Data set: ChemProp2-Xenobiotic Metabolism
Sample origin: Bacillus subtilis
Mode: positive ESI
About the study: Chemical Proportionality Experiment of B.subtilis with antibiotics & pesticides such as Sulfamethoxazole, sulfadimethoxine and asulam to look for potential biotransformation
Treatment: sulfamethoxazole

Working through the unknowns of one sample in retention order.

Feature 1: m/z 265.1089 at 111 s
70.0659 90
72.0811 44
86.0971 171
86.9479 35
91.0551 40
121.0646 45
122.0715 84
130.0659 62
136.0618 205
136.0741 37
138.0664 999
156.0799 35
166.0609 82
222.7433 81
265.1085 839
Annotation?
Formula candidates: C15H13N4O+ (38% of fragment height).

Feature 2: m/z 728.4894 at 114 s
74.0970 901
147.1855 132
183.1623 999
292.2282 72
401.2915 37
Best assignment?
Fragments with one fitting formula: 74.0970 C4H12N+. Formula candidates: C46H66NO6+ (69% of fragment height).

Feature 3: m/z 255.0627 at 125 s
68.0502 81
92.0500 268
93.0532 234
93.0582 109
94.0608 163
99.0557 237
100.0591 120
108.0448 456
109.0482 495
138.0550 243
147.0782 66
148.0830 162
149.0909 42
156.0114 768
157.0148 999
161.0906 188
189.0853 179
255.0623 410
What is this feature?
Likely formula C10H11N3O3S ([M+H]+, ion C10H12N3O3S+). What was isolated is the M+1 isotope of that ion.

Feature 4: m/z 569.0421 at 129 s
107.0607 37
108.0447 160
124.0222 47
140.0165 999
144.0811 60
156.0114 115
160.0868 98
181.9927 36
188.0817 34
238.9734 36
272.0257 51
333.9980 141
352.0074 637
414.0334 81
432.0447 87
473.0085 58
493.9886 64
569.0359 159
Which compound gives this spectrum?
Fragments with one fitting formula: 160.0868 C9H10N3+, 144.0811 C10H10N+, 108.0447 C6H6NO+.

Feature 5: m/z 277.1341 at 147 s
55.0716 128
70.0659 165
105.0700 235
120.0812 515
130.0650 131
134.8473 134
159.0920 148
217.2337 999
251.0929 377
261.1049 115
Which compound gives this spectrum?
Composition C18H17N2O+; not identified further. This scan alone may not settle the call. Much of the strong signal is not assigned to this ion.

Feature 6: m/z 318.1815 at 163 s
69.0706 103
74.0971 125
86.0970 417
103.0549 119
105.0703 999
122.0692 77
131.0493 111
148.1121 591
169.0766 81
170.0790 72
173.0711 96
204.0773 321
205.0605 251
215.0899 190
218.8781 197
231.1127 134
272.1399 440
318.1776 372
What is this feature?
Neutral losses: C2H6O to 272.1399. Formula candidates: C17H24N3O3+ (64% of fragment height). If right, neutral C17H23N3O3, [M+H]+. Under C17H24N3O3+: fragment formulas: 272.1399 C15H18N3O2+, 231.1127 C13H15N2O2+, 205.0605 C10H9N2O3+, 204.0773 C10H10N3O2+, 173.0711 C10H9N2O+, 169.0766 C11H9N2+, 148.1121 C10H14N+, 131.0493 C9H7O+, 105.0703 C8H9+, 103.0549 C8H7+, 86.0970 C5H12N+, 74.0971 C4H12N+, 69.0706 C5H9+.

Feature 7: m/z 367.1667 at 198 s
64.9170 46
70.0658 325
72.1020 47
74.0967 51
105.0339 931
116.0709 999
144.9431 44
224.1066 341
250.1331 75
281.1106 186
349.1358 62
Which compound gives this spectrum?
Best ion formula, uncertain: C21H23N2O4+.
Ranked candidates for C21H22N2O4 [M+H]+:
  0.12 O=C(NC(Cc1ccccc1)C(=O)N1CCCC1C(=O)O)c1ccccc1
  0.03 NC(Cc1ccc(C(=O)c2ccccc2)cc1)C(=O)N1CCCC1C(=O)O (in silico)
  0.85 not listed
Peaks:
  70.0658 = C4H8N+
  74.0967 = C4H12N+
  105.0339 = C7H5O+
  116.0709 = C5H10NO2+
  224.1066 = C15H14NO+

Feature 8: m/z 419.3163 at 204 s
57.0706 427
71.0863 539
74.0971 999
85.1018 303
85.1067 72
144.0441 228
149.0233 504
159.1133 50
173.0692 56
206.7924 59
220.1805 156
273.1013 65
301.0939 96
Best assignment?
Likely formula C26H42O4 ([M+H]+, ion C26H43O4+).
Ranked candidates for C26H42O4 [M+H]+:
  0.30 Diisononyl phthalate, CC(C)CCCCCCOC(=O)c1ccccc1C(=O)OCCCCCCC(C)C
  0.06 Bis(3,5,5-trimethylhexyl) phthalate, CC(CCOC(=O)c1ccccc1C(=O)OCCC(C)CC(C)(C)C)CC(C)(C)C
  0.03 CC(C)CCCCCCCOC(=O)c1ccccc1C(=O)OCCCCCC(C)C
  0.61 not listed
Peaks:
  57.0706 = C4H9+
  71.0863 = C5H11+
  85.1018 = C6H13+
  149.0233 = C8H5O3+

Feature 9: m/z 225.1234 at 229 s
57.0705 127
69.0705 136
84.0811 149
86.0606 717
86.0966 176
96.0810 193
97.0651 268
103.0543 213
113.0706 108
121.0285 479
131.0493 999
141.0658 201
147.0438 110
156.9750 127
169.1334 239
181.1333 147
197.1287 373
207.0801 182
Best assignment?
Best ion formula, uncertain: C11H17N2O3+.
Peaks:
  57.0705 = C4H9+
  69.0705 = C5H9+
  84.0811 = C5H10N+
  86.0606 = C4H8NO+
  86.0966 = C5H12N+
  96.0810 = C6H10N+
  97.0651 = C6H9O+
  103.0543 = C8H7+
  113.0706 = C5H9N2O+
  121.0285 = C7H5O2+
  131.0493 = C9H7O+ loss of C2H10N2O2
  141.0658 = C6H9N2O2+ loss of C5H8O
  147.0438 = C9H7O2+ loss of C2H10N2O
  169.1334 = C9H17N2O+ loss of C2O2
  181.1333 = C10H17N2O+ loss of CO2
  197.1287 = C10H17N2O2+ loss of CO

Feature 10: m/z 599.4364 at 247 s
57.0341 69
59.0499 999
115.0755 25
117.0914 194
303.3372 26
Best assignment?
[M+H]+ of C30H62O11; probably PPG (10), CC(O)COC(C)COC(C)COC(C)COC(C)COC(C)COC(C)COC(C)COC(C)COC(C)CO or a near isomer.
Ranked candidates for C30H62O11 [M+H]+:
  0.45 PPG (10), CC(O)COC(C)COC(C)COC(C)COC(C)COC(C)COC(C)COC(C)COC(C)COC(C)CO
  0.11 CC(O)COC(C)COC(C)COC(C)COC(C)COCC(C)OCC(C)OCC(C)OCC(C)OCC(C)O
  0.44 not listed
Peaks:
  57.0341 = C3H5O+
  59.0499 = C3H7O+
  117.0914 = C6H13O2+

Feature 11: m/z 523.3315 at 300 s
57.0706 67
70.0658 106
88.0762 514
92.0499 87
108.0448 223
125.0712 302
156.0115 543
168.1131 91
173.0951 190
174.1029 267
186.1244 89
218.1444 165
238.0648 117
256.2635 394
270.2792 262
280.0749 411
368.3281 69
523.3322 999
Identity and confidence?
Fragments with one fitting formula: 174.1029 C10H12N3+, 168.1131 C8H14N3O+, 125.0712 C6H9N2O+, 108.0448 C6H6NO+, 92.0499 C6H6N+, 88.0762 C4H10NO+. Formula candidates: C27H47N4O4S+ (88% of fragment height).

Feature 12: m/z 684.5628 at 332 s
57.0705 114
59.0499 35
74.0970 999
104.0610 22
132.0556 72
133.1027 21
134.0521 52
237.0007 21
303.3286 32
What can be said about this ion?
Fragments with one fitting formula: 132.0556 C7H6N3+, 74.0970 C4H12N+.

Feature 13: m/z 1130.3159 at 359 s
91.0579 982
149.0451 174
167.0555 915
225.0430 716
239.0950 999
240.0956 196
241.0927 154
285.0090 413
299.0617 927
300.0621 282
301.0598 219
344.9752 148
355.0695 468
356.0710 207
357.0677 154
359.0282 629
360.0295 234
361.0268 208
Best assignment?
Reads as siloxane background ion.

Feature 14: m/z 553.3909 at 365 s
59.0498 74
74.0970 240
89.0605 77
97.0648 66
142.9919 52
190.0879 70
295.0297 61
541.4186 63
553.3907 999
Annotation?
Fragments with one fitting formula: 97.0648 C6H9O+, 74.0970 C4H12N+.

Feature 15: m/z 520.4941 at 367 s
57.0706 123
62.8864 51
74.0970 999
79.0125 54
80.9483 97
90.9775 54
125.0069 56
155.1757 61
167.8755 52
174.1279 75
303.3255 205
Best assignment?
Fragments with one fitting formula: 174.1279 C12H16N+, 74.0970 C4H12N+.

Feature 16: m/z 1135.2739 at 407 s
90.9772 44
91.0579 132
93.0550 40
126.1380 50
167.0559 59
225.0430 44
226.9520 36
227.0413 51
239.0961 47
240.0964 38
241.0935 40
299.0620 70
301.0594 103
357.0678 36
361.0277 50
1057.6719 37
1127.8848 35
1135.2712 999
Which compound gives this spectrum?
Fragments with one fitting formula: 93.0550 C3H9O3+.
